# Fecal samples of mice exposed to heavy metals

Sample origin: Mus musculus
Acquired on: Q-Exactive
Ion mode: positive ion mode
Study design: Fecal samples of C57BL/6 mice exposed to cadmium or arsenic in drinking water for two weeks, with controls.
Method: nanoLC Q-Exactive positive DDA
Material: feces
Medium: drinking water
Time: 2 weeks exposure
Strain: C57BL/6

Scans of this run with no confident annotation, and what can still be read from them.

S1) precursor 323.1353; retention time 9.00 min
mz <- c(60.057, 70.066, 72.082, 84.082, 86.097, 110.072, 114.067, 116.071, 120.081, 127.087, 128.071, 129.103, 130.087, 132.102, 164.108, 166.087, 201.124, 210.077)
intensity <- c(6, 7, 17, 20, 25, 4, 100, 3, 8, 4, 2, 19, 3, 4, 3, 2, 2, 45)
Ion formula probably C14H19N4O5+. Confidence 0.65.
Assigned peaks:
70.066 C4H8N+
72.082 C4H10N+
84.082 C5H10N+
86.097 C5H12N+
114.067 C4H8N3O+
120.081 C8H10N+
127.087 C6H11N2O+
129.103 C6H13N2O+
210.077 C10H12NO4+

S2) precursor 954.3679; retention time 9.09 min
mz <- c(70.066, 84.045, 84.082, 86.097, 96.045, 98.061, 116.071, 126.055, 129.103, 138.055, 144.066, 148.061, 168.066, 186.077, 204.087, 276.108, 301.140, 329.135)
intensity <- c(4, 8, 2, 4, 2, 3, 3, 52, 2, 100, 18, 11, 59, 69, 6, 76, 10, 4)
Fragments with one fitting formula: 144.066 C6H10NO3+, 84.045 C4H6NO+.

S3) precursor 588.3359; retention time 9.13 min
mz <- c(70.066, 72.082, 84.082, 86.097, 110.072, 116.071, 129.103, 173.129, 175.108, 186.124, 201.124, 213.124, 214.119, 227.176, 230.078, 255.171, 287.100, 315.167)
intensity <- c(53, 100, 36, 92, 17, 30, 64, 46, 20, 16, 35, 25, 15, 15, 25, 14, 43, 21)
Ion formula probably C25H46N7O9+. Another ion of the same compound would help confirm this. Confidence 0.67.
Assigned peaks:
70.066 C4H8N+
72.082 C4H10N+
84.082 C5H10N+
86.097 C5H12N+
110.072 C5H8N3+
116.071 C5H10NO2+
129.103 C6H13N2O+
173.129 C8H17N2O2+
175.108 C7H15N2O3+
186.124 C8H16N3O2+
201.124 C9H17N2O3+
213.124 C10H17N2O3+
214.119 C9H16N3O3+
227.176 C12H23N2O2+
230.078 C8H12N3O5+
255.171 C13H23N2O3+
287.100 C10H15N4O6+

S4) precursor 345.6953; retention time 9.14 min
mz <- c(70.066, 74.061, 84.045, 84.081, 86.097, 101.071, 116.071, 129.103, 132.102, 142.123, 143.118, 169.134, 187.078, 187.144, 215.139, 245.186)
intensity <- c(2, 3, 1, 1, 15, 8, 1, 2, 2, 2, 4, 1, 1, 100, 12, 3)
Fragments with one fitting formula: 101.071 C4H9N2O+, 86.097 C5H12N+. Possible markers: 86.097 (leucine or isoleucine immonium).

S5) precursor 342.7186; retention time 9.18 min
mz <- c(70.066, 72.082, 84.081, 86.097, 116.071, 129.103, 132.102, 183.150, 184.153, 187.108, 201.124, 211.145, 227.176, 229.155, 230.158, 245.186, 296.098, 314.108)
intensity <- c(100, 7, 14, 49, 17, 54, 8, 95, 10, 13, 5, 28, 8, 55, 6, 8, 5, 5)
Fragments with one fitting formula: 116.071 C5H10NO2+, 86.097 C5H12N+, 84.081 C5H10N+, 72.082 C4H10N+, 70.066 C4H8N+. Possible markers: 86.097 (leucine or isoleucine immonium), 70.066 (proline immonium).

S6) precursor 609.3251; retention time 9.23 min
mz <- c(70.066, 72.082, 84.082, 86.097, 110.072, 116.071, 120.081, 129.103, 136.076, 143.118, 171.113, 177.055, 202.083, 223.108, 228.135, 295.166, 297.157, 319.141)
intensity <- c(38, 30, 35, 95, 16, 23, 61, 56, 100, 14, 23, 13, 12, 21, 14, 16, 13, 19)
Ion formula probably C28H45N6O9+. Confidence 0.57.
Assigned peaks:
70.066 C4H8N+
72.082 C4H10N+
84.082 C5H10N+
86.097 C5H12N+
110.072 C5H8N3+
116.071 C5H10NO2+
120.081 C8H10N+
129.103 C6H13N2O+
136.076 C8H10NO+
143.118 C7H15N2O+
171.113 C8H15N2O2+
177.055 C10H9O3+
202.083 C7H12N3O4+
223.108 C11H15N2O3+
228.135 C10H18N3O3+
295.166 C15H23N2O4+

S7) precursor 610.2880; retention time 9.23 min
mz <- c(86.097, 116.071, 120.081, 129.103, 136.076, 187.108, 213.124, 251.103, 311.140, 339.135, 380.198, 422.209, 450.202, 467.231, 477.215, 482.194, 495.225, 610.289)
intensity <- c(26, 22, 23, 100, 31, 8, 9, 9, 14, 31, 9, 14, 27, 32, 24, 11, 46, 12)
Fragments with one fitting formula: 120.081 C8H10N+, 116.071 C5H10NO2+, 86.097 C5H12N+. Possible markers: 120.081 (phenylalanine immonium), 86.097 (leucine or isoleucine immonium).

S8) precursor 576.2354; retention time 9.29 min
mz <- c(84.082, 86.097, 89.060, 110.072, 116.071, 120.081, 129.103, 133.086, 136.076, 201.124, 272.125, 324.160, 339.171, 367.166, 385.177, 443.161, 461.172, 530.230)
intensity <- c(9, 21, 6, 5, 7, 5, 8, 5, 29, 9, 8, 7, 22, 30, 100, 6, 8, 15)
Ion formula probably C31H34N3O8+. Confidence 0.82.
Candidates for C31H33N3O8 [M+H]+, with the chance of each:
14% CCOC(=O)C1Cc2ccc(O)c(c2)Oc2ccc(cc2)CC(NC(C)=O)C(=O)NC(Cc2ccc(O)cc2)C(=O)N1
86% other
Assigned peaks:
84.082 C5H10N+
86.097 C5H12N+
110.072 C5H8N3+
116.071 C5H10NO2+
120.081 C8H10N+
129.103 C6H13N2O+
136.076 C8H10NO+
201.124 C9H17N2O3+
272.125 C11H18N3O5+
324.160 C20H22NO3+
339.171 C20H23N2O3+
367.166 C21H23N2O4+
385.177 C21H25N2O5+
443.161 C26H23N2O5+
461.172 C26H25N2O6+
530.230 C30H32N3O6+

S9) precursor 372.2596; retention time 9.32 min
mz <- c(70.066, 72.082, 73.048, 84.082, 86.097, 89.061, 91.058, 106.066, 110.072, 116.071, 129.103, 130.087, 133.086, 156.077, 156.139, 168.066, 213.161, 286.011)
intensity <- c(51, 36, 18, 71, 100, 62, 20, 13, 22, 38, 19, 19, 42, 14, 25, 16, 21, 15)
Fragments with one fitting formula: 156.077 C6H10N3O2+, 116.071 C5H10NO2+, 106.066 C7H8N+, 89.061 C4H9O2+, 86.097 C5H12N+, 84.082 C5H10N+, 72.082 C4H10N+, 70.066 C4H8N+. Possible markers: 89.061 (polyethylene glycol unit), 86.097 (leucine or isoleucine immonium), 84.082 (lysine or pipecolate immonium).

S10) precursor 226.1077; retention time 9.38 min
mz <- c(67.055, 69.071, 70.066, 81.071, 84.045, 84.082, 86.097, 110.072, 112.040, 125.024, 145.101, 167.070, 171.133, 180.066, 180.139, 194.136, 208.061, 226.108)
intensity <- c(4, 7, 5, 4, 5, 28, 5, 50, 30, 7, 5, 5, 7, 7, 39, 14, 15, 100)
Ion formula probably C11H16NO4+.

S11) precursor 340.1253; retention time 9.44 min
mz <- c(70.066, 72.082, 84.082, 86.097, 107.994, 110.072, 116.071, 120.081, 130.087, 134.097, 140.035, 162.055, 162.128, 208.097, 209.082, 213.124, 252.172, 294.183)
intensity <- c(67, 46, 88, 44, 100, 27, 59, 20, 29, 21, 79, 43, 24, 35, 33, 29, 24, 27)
Fragments with one fitting formula: 140.035 C6H6NO3+, 134.097 C9H12N+, 120.081 C8H10N+, 116.071 C5H10NO2+, 86.097 C5H12N+, 84.082 C5H10N+, 72.082 C4H10N+, 70.066 C4H8N+. Possible markers: 120.081 (phenylalanine immonium), 86.097 (leucine or isoleucine immonium), 84.082 (lysine or pipecolate immonium). Ranked ion formulas (unconfirmed): C13H26NO5S2+ (79% of fragment height).

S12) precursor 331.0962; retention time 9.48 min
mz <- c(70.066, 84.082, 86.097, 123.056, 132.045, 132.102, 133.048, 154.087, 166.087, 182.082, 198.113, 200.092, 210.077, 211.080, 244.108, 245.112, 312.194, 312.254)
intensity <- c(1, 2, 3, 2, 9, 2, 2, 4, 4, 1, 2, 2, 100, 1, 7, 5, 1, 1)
Ranked ion formulas (unconfirmed): C13H19N2O6S+ (85% of fragment height). Top candidate: [M+H]+ of C13H18N2O6S. If C13H19N2O6S+: peaks explained: 210.077 C10H12NO4+, 166.087 C9H12NO2+, 132.045 C8H6NO+.

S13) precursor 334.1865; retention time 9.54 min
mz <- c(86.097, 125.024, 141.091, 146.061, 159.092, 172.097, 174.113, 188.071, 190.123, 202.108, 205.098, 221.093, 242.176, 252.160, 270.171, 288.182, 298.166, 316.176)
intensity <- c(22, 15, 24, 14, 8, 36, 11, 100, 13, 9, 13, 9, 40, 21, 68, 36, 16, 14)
C15H28NO7+; most likely C15H27NO7 as [M+H]+. No structure assigned. Likely class: Carboxylic acids and derivatives. Confidence 0.97.
Assigned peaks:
86.097 C5H12N+
125.024 C6H5O3+
141.091 C8H13O2+
146.061 C9H8NO+
172.097 C8H14NO3+
174.113 C8H16NO3+
190.123 C12H16NO+
202.108 C9H16NO4+
242.176 C13H24NO3+
252.160 C14H22NO3+
270.171 C14H24NO4+
288.182 C14H26NO5+
298.166 C15H24NO5+
316.176 C15H26NO6+

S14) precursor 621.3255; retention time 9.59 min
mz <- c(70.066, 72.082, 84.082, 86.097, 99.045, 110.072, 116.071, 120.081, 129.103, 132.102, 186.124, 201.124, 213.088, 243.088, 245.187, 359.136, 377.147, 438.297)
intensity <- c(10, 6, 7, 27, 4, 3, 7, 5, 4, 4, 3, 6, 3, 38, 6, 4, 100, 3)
Fragments with one fitting formula: 120.081 C8H10N+, 116.071 C5H10NO2+, 86.097 C5H12N+, 84.082 C5H10N+, 72.082 C4H10N+, 70.066 C4H8N+. Possible markers: 86.097 (leucine or isoleucine immonium).

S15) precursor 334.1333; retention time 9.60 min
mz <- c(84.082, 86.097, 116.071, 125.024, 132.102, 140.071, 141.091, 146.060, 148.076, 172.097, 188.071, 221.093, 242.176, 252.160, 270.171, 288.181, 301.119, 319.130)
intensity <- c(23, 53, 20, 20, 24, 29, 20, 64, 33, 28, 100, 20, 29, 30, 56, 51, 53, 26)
Fragments with one fitting formula: 116.071 C5H10NO2+, 86.097 C5H12N+, 84.082 C5H10N+. Possible markers: 86.097 (leucine or isoleucine immonium), 84.082 (lysine or pipecolate immonium). Ranked ion formulas (unconfirmed): C14H24NO6S+ (72% of fragment height).

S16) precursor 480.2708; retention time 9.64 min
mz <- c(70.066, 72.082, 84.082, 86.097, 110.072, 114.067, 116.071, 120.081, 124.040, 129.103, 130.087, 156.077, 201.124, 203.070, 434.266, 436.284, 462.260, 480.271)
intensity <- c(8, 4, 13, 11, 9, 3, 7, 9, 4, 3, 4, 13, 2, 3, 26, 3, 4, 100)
Precursor loses H2O to 462.260, CO2 to 436.284, CH2O2 to 434.266. Ranked ion formulas (unconfirmed): C24H38N3O7+ (97% of fragment height). Top candidate: [M+H]+ of C24H37N3O7. If C24H38N3O7+: main product ions: 462.260 C24H36N3O6+, 436.284 C23H38N3O5+, 434.266 C23H36N3O5+, 203.070 C12H11O3+, 201.124 C9H17N2O3+, 156.077 C6H10N3O2+, 130.087 C6H12NO2+, 129.103 C6H13N2O+, 124.040 C6H6NO2+, 120.081 C8H10N+, 116.071 C5H10NO2+, 114.067 C4H8N3O+, 110.072 C5H8N3+, 86.097 C5H12N+, 84.082 C5H10N+, 72.082 C4H10N+, 70.066 C4H8N+.

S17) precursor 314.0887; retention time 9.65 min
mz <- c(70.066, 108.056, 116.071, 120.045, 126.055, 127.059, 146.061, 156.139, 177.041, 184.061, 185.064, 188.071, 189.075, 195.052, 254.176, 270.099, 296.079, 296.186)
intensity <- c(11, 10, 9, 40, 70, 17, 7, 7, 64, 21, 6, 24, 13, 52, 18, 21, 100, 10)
Tentatively 4-[(2,4-dioxo-1H-pteridin-6-yl)methylamino]benzoic acid, O=C(O)c1ccc(NCc2cnc3[nH]c(=O)[nH]c(=O)c3n2)cc1 (C14H11N5O4, [M+H]+). Likely class: Pteridines and derivatives. Confidence 0.60.
Candidates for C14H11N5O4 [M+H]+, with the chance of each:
60% 4-[(2,4-dioxo-1H-pteridin-6-yl)methylamino]benzoic acid, O=C(O)c1ccc(NCc2cnc3[nH]c(=O)[nH]c(=O)c3n2)cc1
40% other
Assigned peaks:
108.056 C5H6N3+
120.045 C7H6NO+
126.055 C6H8NO2+
146.061 C9H8NO+
177.041 C7H5N4O2+
188.071 C11H10NO2+
195.052 C7H7N4O3+
270.099 C13H12N5O2+
296.079 C14H10N5O3+

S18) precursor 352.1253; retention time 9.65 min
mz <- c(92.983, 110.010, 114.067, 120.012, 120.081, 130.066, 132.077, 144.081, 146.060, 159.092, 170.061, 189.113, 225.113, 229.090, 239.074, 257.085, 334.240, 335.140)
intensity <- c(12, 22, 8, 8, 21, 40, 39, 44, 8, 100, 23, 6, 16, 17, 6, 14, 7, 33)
Ion formula probably C13H22NO10+. This spectrum alone may not be enough to confirm it.

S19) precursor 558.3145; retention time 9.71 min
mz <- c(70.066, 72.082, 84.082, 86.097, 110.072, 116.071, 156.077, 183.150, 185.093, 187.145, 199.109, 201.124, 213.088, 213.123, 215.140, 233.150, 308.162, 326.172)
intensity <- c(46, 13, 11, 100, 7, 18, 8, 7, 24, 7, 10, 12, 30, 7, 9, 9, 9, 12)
Ion formula probably C25H44N5O9+. Confidence 0.61.
Candidates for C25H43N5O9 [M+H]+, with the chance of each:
4% CCC(C)C(NC(=O)C(CC(=O)O)NC(=O)C(CC(C)C)NC(=O)C1CCCN1C(=O)C(N)C(C)O)C(=O)O
4% CC(C)CC(NC(=O)C(NC(=O)C1CCCN1C(=O)C(N)C(C)C)C(C)O)C(=O)NC(CCC(=O)O)C(=O)O
4% CC(C)CC(N)C(=O)NC(C(=O)NC(CCC(=O)O)C(=O)NC(C(=O)N1CCCC1C(=O)O)C(C)O)C(C)C (in silico)
88% other
Assigned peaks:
70.066 C4H8N+
72.082 C4H10N+
84.082 C5H10N+
86.097 C5H12N+
110.072 C5H8N3+
116.071 C5H10NO2+
156.077 C6H10N3O2+
183.150 C10H19N2O+
185.093 C8H13N2O3+
187.145 C9H19N2O2+
199.109 C9H15N2O3+
201.124 C9H17N2O3+
213.088 C9H13N2O4+
215.140 C10H19N2O3+
233.150 C10H21N2O4+
308.162 C15H22N3O4+
326.172 C15H24N3O5+

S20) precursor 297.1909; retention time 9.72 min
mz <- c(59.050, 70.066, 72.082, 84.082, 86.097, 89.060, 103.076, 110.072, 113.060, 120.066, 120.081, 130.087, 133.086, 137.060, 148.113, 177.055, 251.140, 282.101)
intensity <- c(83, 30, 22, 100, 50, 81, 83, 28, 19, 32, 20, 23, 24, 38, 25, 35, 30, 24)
Fragments with one fitting formula: 148.113 C10H14N+, 120.081 C8H10N+, 120.066 C4H10NO3+, 110.072 C5H8N3+, 103.076 C5H11O2+, 89.060 C4H9O2+, 86.097 C5H12N+, 84.082 C5H10N+, 72.082 C4H10N+, 70.066 C4H8N+, 59.050 C3H7O+. Possible markers: 120.081 (phenylalanine immonium), 110.072 (histidine immonium), 89.060 (polyethylene glycol unit).

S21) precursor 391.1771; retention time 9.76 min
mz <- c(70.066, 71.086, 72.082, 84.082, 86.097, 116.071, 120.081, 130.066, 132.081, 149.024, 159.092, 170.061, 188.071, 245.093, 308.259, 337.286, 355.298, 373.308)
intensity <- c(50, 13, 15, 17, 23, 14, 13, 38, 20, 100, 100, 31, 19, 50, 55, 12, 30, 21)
[M+H]+ of C22H22N4O3; a weak lead is H-trp-trp-oh, NC(Cc1c[nH]c2ccccc12)C(=O)NC(Cc1c[nH]c2ccccc12)C(=O)O or something close to it. Likely class: Carboxylic acids and derivatives. Confidence 0.63.
Candidates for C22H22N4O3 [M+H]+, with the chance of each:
41% H-trp-trp-oh, NC(Cc1c[nH]c2ccccc12)C(=O)NC(Cc1c[nH]c2ccccc12)C(=O)O
59% other
Assigned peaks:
70.066 C4H8N+
71.086 C5H11+
72.082 C4H10N+
84.082 C5H10N+
86.097 C5H12N+
116.071 C5H10NO2+
120.081 C8H10N+
130.066 C9H8N+
132.081 C9H10N+
149.024 C8H5O3+
159.092 C10H11N2+
170.061 C11H8NO+
188.071 C11H10NO2+
245.093 C13H13N2O3+

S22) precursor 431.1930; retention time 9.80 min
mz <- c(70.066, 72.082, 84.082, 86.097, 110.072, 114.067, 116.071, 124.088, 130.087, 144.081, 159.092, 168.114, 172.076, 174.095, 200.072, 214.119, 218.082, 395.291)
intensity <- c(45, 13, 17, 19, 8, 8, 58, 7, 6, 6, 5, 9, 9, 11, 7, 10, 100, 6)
C21H27N4O6+; most likely C21H26N4O6 as [M+H]+. No structure assigned. This scan alone may not settle the call. Confidence 0.71.
Assigned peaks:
70.066 C4H8N+
72.082 C4H10N+
84.082 C5H10N+
86.097 C5H12N+
110.072 C5H8N3+
114.067 C4H8N3O+
116.071 C5H10NO2+
124.088 C6H10N3+
130.087 C6H12NO2+
144.081 C10H10N+
159.092 C10H11N2+
168.114 C8H14N3O+
172.076 C11H10NO+
200.072 C12H10NO2+
214.119 C9H16N3O3+
218.082 C12H12NO3+

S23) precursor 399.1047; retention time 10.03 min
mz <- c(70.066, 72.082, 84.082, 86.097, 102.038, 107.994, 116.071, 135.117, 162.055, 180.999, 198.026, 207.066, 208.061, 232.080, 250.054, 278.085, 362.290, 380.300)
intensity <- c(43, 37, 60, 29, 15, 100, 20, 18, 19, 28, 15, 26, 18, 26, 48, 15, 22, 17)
Fragments with one fitting formula: 135.117 C10H15+, 116.071 C5H10NO2+, 86.097 C5H12N+, 84.082 C5H10N+, 72.082 C4H10N+, 70.066 C4H8N+. Possible markers: 86.097 (leucine or isoleucine immonium), 84.082 (lysine or pipecolate immonium), 70.066 (proline immonium). Ranked ion formulas (unconfirmed): C17H23N2O5S2+ (92% of fragment height).

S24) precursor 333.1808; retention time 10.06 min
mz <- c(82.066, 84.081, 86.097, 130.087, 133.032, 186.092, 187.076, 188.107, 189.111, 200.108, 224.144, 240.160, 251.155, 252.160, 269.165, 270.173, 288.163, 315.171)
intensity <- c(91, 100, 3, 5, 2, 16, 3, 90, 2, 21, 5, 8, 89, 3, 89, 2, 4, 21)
Ion formula probably C18H25N2O4+. Confidence 0.63.
Assigned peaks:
82.066 C5H8N+
84.081 C5H10N+
130.087 C6H12NO2+
186.092 C12H12NO+
188.107 C12H14NO+
200.108 C13H14NO+
224.144 C16H18N+
240.160 C13H22NO3+
251.155 C17H19N2+
269.165 C17H21N2O+
315.171 C18H23N2O3+

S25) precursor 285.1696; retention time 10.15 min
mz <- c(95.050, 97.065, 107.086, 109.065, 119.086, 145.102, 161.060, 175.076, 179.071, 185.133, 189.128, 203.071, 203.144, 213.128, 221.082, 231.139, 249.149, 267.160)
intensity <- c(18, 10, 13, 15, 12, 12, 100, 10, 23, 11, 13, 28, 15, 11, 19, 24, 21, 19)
Ion formula C15H25O5+; adduct and structure open. Confidence 0.96.
Assigned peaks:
95.050 C6H7O+
97.065 C6H9O+
107.086 C8H11+
109.065 C7H9O+
119.086 C9H11+
145.102 C11H13+
185.133 C14H17+
189.128 C13H17O+
203.144 C14H19O+
213.128 C15H17O+
231.139 C15H19O2+
249.149 C15H21O3+
267.160 C15H23O4+
